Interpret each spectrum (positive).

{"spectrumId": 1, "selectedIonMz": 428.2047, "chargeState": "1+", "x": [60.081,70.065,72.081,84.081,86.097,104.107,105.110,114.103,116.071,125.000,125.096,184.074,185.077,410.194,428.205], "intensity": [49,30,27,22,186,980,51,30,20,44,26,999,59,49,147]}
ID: Main product ions: 410.194 C17H33NO8P+, 184.074 C5H15NO4P+, 125.000 C2H6O4P+, 104.107 C5H14NO+, 86.097 C5H12N+, 60.081 C3H10N+. Likely the lipid LPC 9:1;O2 (C17H34NO9P, [M+H]+). (p = 0.78). tR 155 s.

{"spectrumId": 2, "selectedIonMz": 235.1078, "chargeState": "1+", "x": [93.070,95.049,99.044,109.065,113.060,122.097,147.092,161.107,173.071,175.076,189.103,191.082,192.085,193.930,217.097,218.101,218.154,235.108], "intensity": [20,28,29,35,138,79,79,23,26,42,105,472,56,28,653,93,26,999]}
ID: Peaks explained: 217.097 C12H13N2O2+, 191.082 C10H11N2O2+, 189.103 C11H13N2O+, 113.060 C6H9O2+. Tentatively 4-(2-hydroxyethyl)-6,7-dimethyl-1H-quinoxaline-2,3-dione, Cc1cc2[nH]c(=O)c(=O)n(CCO)c2cc1C (C12H14N2O3, [M+H]+). (p = 0.53). tR 166 s.
Structure candidates for C12H14N2O3 [M+H]+, most likely first: 4-(2-hydroxyethyl)-6,7-dimethyl-1H-quinoxaline-2,3-dione, Cc1cc2[nH]c(=O)c(=O)n(CCO)c2cc1C, p=0.53 | something else, p=0.47

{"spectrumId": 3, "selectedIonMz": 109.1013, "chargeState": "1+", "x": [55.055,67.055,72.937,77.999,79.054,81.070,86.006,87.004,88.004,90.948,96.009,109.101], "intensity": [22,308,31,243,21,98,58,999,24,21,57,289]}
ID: The ion is C8H13+. This scan alone may not settle the call. Much of the strong signal is not assigned to this ion. tR 169 s.

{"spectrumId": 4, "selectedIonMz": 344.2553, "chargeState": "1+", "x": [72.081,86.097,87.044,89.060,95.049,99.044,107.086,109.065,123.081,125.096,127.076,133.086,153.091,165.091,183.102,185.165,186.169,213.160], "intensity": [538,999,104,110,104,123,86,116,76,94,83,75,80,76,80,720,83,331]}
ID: Ion C17H34N3O4+, likely [M+H]+ of C17H33N3O4; structure open. Likely class: Polypeptides. This scan alone may not settle the call. (p = 0.89). tR 163 s.

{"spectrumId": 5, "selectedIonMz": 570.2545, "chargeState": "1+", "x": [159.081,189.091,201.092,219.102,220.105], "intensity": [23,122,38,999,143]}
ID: [M+NH4]+ of C27H36O12; a weak lead is 5'-Methoxyisolariciresinol 3alpha-O-beta-glucopyranoside, COc1cc2c(cc1O)C(c1cc(OC)c(O)c(OC)c1)C(COC1OC(CO)C(O)C(O)C1O)C(CO)C2 or something close to it. Likely class: Lignan glycosides. (p = 0.53). tR 160 s.
Structure candidates for C27H36O12 [M+NH4]+, most likely first: 5'-Methoxyisolariciresinol 3alpha-O-beta-glucopyranoside, COc1cc2c(cc1O)C(c1cc(OC)c(O)c(OC)c1)C(COC1OC(CO)C(O)C(O)C1O)C(CO)C2, p=0.18 | Lyoniside, COc1cc(C2c3c(cc(OC)c(O)c3OC)CC(CO)C2COC2OCC(O)C(O)C2O)cc(OC)c1O, p=0.13 | something else, p=0.69

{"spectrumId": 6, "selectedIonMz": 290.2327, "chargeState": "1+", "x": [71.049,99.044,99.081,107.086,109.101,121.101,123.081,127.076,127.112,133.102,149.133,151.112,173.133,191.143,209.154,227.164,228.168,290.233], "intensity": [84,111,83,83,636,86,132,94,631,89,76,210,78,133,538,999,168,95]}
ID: Main product ions: 227.164 C13H23O3+, 127.112 C8H15O+, 109.101 C8H13+. Ion C15H32NO4+, likely [M+NH4]+ of C15H28O4; structure open. (p = 0.85). tR 169 s.

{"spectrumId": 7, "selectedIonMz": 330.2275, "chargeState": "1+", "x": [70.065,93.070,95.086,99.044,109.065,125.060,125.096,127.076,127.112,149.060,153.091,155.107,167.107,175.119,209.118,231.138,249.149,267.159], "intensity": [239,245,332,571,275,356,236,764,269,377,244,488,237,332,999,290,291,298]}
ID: Fragments: 155.107 C9H15O2+, 149.060 C9H9O2+, 127.076 C7H11O2+, 99.044 C5H7O2+. Ion formula probably C17H32NO5+. (p = 0.79). tR 167 s.

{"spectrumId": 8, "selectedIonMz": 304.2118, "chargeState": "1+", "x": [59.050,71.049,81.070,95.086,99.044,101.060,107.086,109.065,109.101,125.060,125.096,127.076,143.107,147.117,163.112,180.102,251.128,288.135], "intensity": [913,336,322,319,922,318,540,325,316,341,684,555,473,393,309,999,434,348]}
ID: The ion is C15H30NO5+. This scan alone may not settle the call. (p = 0.93). tR 162 s.

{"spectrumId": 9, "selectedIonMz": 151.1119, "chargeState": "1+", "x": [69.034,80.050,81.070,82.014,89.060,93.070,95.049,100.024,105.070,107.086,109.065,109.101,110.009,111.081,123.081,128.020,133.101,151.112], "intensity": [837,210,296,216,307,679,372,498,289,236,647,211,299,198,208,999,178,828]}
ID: Fragment formulas: 93.070 C7H9+, 69.034 C4H5O+. The ion is C10H15O+. (p = 0.94). tR 171 s.

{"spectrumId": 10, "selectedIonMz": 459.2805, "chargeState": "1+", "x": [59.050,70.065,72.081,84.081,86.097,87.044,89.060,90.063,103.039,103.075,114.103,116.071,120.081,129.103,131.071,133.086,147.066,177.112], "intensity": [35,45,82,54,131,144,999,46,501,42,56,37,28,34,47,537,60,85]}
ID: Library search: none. No formula scored well. Low-mass fragments fit 147.066 C6H11O4+, 133.086 C6H13O3+, 114.103 C5H12N3+, 103.039 C4H7O3+, 89.060 C4H9O2+, 87.044 C4H7O2+, 86.097 C5H12N+, 72.081 C4H10N+. Often a marker: 133.086 (polyethylene glycol unit), 89.060 (polyethylene glycol unit); isomers are possible. tR 155 s.

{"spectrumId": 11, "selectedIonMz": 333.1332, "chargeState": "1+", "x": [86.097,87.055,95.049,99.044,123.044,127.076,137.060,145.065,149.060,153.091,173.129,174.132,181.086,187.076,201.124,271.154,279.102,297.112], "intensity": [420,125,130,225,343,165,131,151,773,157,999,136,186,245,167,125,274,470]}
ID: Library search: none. No formula scored well. Mass differences fit 2 H2O to 297.112, 3 H2O to 279.102, C6H10O4 to 187.076. Low-mass fragments fit 173.129 C8H17N2O2+, 153.091 C9H13O2+, 137.060 C8H9O2+, 127.076 C7H11O2+, 123.044 C7H7O2+, 99.044 C5H7O2+, 95.049 C6H7O+, 86.097 C5H12N+. Often a marker: 86.097 (leucine or isoleucine immonium); isomers are possible. tR 157 s.

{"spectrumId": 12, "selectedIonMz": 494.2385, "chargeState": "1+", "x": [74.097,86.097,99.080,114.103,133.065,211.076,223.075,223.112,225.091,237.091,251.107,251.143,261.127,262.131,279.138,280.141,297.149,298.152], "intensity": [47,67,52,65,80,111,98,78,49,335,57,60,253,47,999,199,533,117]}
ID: Ion C25H36NO9+, likely [M+NH4]+ of C25H32O9; structure open. tR 168 s.

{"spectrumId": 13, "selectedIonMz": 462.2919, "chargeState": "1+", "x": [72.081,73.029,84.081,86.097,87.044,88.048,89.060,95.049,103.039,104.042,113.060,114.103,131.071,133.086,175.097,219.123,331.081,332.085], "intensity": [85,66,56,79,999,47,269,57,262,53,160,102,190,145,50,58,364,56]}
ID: Ion C19H44NO11+, likely [M+NH4]+ of C19H40O11; structure open. This scan alone may not settle the call. (p = 0.80). tR 153 s.

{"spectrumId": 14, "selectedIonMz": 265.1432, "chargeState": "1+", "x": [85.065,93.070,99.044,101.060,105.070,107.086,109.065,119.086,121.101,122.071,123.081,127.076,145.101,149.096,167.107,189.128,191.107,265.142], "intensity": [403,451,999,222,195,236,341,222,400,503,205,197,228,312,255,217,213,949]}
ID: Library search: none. No formula scored well. Mass differences fit C6H10O4 to 119.086. Low-mass fragments fit 149.096 C10H13O+, 122.071 C6H8N3+, 121.101 C9H13+, 109.065 C7H9O+, 107.086 C8H11+, 99.044 C5H7O2+, 93.070 C7H9+, 85.065 C5H9O+. tR 165 s.

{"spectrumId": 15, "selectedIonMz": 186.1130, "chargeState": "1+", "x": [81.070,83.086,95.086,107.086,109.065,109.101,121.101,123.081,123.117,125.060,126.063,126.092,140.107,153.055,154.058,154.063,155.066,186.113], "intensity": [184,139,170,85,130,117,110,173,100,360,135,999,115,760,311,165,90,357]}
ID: Main product ions: 126.092 C7H12NO+, 125.060 C7H9O2+. Ion formula probably C9H16NO3+. (p = 0.78). tR 158 s.

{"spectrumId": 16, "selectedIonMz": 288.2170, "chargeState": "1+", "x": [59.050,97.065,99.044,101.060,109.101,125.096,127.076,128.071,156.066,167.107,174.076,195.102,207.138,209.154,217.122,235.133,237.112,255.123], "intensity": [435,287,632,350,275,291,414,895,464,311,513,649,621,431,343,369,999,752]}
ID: Ion formula probably C15H30NO4+. This scan alone may not settle the call. (p = 0.77). tR 157 s.

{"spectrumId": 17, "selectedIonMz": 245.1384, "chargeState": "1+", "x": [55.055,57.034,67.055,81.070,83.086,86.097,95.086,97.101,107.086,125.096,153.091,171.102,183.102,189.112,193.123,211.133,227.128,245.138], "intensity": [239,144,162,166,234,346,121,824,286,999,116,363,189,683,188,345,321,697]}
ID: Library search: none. No formula scored well. Mass differences fit H2O to 227.128, C6H10O5 to 83.086. Low-mass fragments fit 171.102 C9H15O3+, 125.096 C8H13O+, 107.086 C8H11+, 97.101 C7H13+, 86.097 C5H12N+, 83.086 C6H11+, 81.070 C6H9+, 55.055 C4H7+. Often a marker: 86.097 (leucine or isoleucine immonium); isomers are possible. tR 171 s.

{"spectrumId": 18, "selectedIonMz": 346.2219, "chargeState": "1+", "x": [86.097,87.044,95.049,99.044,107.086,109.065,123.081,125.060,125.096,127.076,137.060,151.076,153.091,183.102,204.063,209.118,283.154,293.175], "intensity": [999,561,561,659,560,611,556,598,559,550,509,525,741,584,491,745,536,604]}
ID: Assigned ions: 153.091 C9H13O2+, 109.065 C7H9O+, 99.044 C5H7O2+. Ion formula probably C17H32NO6+. (p = 0.81). tR 161 s.

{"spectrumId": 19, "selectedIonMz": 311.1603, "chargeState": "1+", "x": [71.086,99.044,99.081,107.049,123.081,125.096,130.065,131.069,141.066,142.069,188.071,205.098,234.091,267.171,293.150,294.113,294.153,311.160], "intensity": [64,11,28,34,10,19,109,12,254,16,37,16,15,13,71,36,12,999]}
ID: Ion formula probably C15H23N2O5+. The call may need more than this one scan. (p = 0.72). tR 158 s.

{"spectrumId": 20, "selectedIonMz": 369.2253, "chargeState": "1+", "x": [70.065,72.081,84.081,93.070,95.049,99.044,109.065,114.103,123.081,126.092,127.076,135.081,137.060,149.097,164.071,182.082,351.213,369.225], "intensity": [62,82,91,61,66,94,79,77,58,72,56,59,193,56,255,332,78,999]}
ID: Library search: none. Tentative formulas, best first: C16H29N6O4+ (95% of fragment height). Low-mass fragments fit 137.060 C8H9O2+, 126.092 C7H12NO+, 114.103 C5H12N3+, 109.065 C7H9O+, 99.044 C5H7O2+, 95.049 C6H7O+, 84.081 C5H10N+, 72.081 C4H10N+. Often a marker: 84.081 (lysine or pipecolate immonium); isomers are possible. tR 161 s.

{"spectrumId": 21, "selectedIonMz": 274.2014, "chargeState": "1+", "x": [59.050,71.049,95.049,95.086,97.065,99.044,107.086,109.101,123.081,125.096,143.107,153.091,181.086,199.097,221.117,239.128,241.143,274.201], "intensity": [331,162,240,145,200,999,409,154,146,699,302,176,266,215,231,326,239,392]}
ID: Main product ions: 143.107 C8H15O2+, 125.096 C8H13O+, 107.086 C8H11+, 99.044 C5H7O2+, 95.049 C6H7O+, 59.050 C3H7O+. Ion C14H28NO4+, likely [M+NH4]+ of C14H24O4; structure open. (p = 0.81). tR 164 s.

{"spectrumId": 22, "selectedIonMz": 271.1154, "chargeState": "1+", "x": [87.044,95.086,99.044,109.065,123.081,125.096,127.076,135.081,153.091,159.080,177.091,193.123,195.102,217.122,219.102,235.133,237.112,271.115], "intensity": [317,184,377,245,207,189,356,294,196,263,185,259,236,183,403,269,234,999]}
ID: Ion formula probably C11H20NaO6+. This scan alone may not settle the call. (p = 0.80). tR 156 s.

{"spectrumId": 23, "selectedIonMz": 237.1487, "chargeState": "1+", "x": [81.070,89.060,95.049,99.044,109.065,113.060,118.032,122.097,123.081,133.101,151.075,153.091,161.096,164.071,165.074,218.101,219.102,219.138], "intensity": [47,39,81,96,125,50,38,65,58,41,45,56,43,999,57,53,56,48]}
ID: Fragment formulas: 123.081 C8H11O+, 109.065 C7H9O+, 99.044 C5H7O2+, 95.049 C6H7O+. Ion C14H21O3+, likely [M+H]+ of C14H20O3; structure open. Much of the strong signal is not assigned to this ion. tR 164 s.

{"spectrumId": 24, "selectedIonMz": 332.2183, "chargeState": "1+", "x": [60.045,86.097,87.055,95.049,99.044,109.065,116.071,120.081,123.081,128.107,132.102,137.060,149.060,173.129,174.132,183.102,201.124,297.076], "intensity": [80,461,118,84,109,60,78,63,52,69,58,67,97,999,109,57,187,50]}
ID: Peaks explained: 201.124 C9H17N2O3+, 173.129 C8H17N2O2+, 149.060 C9H9O2+, 99.044 C5H7O2+, 87.055 C3H7N2O+, 86.097 C5H12N+. Ion formula probably C15H30N3O5+. (p = 0.61). tR 153 s.
Structure candidates for C15H29N3O5 [M+H]+, most likely first: Ser-Leu-Leu, CC(C)CC(NC(=O)C(CC(C)C)NC(=O)C(N)CO)C(=O)O, p=0.20 | Ser-Ile-Ile, CCC(C)C(NC(=O)C(NC(=O)C(N)CO)C(C)CC)C(=O)O, p=0.13 | Leu-Ser-Ile, CCC(C)C(NC(=O)C(CO)NC(=O)C(N)CC(C)C)C(=O)O, p=0.06 | Thr-Val-Ile, CCC(C)C(NC(=O)C(NC(=O)C(N)C(C)O)C(C)C)C(=O)O, p=0.06 | Ser-Ile-Leu, CCC(C)C(NC(=O)C(N)CO)C(=O)NC(CC(C)C)C(=O)O, p=0.04 | something else, p=0.51

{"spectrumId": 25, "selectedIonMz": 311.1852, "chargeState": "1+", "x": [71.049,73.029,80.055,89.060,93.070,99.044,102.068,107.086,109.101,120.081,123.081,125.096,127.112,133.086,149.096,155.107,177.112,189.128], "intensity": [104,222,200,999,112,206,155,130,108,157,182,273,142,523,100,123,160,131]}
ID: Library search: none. Tentative formulas, best first: C17H27O5+ (90% of fragment height). Under C17H27O5+: main product ions: 125.096 C8H13O+, 73.029 C3H5O2+. tR 165 s.

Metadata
Source: Homo sapiens
Instrument: Q Exactive
Study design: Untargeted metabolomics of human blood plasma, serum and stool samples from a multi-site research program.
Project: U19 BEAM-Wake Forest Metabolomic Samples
